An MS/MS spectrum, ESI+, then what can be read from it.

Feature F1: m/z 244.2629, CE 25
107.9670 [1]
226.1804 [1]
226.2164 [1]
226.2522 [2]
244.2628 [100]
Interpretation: The ion is C15H34NO+. A better scan would help confirm this. RT 1.3 min.

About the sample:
Organism or sample type: Homo sapiens
Instrument: ABI Sciex 6600 TripleTOF
Run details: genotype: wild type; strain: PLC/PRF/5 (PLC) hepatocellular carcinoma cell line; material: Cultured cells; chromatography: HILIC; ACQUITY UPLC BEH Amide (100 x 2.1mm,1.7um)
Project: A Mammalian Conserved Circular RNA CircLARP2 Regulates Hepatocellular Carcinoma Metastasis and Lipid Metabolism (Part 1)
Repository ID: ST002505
